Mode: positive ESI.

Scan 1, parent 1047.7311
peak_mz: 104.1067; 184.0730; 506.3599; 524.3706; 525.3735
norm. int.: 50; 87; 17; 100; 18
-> Composition C52H109N2O14P2+; not identified further. Retention time: 9.1 min.
Peak assignments: m/z 184.0730 C5H15NO4P+; m/z 104.1067 C5H14NO+

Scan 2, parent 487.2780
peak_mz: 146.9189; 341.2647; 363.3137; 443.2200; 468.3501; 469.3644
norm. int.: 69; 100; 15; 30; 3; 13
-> Likely formula C23H45O7P ([M+Na]+, ion C23H45NaO7P+). This scan alone may not settle the call. Retention time: 9.1 min.
Peak assignments: m/z 341.2647 C18H38NaO4+
Ranked candidates for C23H45O7P [M+Na]+: CCCCCCCCCCCCCCCCCC(=O)OCC(O)COP1(=O)OCCO1 (in silico) (15%); other (85%)

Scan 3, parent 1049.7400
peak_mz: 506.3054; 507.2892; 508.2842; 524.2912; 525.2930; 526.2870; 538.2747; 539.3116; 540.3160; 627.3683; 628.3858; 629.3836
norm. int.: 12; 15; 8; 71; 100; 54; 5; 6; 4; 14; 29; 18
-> Tentative composition C52H109N2O14P2+. What was isolated is the M+2 isotope of that ion. Retention time: 9.1 min.

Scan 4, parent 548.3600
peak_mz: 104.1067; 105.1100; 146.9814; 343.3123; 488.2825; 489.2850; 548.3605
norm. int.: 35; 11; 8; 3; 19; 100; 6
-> Tentative composition C26H54NNaO7P+. What was isolated is the M+2 isotope of that ion. Retention time: 9.1 min.

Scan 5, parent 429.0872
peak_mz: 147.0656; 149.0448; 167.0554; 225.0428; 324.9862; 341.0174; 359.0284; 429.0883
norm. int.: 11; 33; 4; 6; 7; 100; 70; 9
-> Reads as siloxane background ion. Retention time: 9.3 min.

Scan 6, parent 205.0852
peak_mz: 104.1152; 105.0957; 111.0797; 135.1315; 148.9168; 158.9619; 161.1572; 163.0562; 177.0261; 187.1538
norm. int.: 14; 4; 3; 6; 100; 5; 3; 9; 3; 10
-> Composition C12H13O3+; not identified further. This scan alone may not settle the call. Much of the strong signal is not assigned to this ion. Retention time: 9.5 min.

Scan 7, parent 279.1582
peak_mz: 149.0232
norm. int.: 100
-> [M+H]+ of C16H22O4; a weak lead is Dibutyl phthalate, CCCCOC(=O)c1ccccc1C(=O)OCCCC or something close to it. Retention time: 9.5 min.
Peak assignments: m/z 149.0232 C8H5O3+
Ranked candidates for C16H22O4 [M+H]+: Dibutyl phthalate, CCCCOC(=O)c1ccccc1C(=O)OCCCC (52%); Diisobutyl phthalate, CC(C)COC(=O)c1ccccc1C(=O)OCC(C)C (7%); MEHP, CCCCC(CC)COC(=O)c1ccccc1C(=O)O (5%); other (36%)

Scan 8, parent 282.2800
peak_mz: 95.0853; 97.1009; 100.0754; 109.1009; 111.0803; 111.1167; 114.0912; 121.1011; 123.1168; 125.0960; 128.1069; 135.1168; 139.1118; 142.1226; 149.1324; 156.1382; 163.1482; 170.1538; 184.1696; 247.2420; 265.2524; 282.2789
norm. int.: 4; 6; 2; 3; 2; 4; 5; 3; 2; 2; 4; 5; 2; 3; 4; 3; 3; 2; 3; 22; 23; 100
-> By mass alone: 170.1538 C10H20NO+, 156.1382 C9H18NO+, 142.1226 C8H16NO+, 139.1118 C9H15O+, 128.1069 C7H14NO+, 125.0960 C8H13O+, 123.1168 C9H15+, 114.0912 C6H12NO+, 111.1167 C8H15+, 111.0803 C7H11O+, 109.1009 C8H13+, 100.0754 C5H10NO+, 97.1009 C7H13+, 95.0853 C7H11+. Formula: undetermined. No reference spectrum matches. Retention time: 9.6 min.

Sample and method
Source: Homo sapiens
Instrument: LTQ Velos ETD
Study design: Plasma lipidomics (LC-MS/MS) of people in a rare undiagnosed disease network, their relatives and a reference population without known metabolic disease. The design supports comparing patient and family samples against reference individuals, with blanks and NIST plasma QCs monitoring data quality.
Method: LC-MS/MS lipidomics positive mode
Clinical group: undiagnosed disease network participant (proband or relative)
Material: blood plasma
Project: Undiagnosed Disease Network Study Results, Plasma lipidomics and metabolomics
